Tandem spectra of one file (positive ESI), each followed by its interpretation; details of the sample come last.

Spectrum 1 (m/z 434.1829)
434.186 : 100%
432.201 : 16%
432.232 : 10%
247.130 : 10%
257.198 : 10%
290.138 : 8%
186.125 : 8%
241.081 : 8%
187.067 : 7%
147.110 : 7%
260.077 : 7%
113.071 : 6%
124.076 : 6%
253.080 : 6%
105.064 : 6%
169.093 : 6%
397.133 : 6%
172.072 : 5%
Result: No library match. No confident formula. By mass alone: 113.071 C5H9N2O+. RT = 1.4 min

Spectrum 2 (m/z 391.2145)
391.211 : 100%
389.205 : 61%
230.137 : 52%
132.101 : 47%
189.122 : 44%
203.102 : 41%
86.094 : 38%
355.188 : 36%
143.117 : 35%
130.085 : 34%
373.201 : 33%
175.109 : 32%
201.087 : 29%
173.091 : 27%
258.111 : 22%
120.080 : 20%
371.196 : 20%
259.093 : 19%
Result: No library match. No confident formula. Mass differences fit H2O to 373.201. By mass alone: 173.091 C7H13N2O3+, 132.101 C6H14NO2+, 120.080 C8H10N+. Commonly read as 120.080 (phenylalanine immonium), though other structures fit. RT = 2.0 min

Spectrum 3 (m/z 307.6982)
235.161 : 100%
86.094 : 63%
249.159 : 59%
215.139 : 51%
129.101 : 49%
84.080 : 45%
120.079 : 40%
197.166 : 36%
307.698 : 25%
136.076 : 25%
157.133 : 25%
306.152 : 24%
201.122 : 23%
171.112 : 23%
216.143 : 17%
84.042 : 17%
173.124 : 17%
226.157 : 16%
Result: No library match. No confident formula. By mass alone: 84.080 C5H10N+. Commonly read as 84.080 (lysine or pipecolate immonium), though other structures fit. RT = 2.2 min

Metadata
Organism: Mus musculus
Mass spectrometer: maXis
Run details: time: 11 months; extract: ethanol-water (9:1); treatment: high-fat diet; strain: C57Bl/6; method: reverse phase C18, ESI positive, maXis Impact HD; health: NASH, HCC, no IgA; genotype: Iga knockout; material: feces; antibiotics: none
Dataset: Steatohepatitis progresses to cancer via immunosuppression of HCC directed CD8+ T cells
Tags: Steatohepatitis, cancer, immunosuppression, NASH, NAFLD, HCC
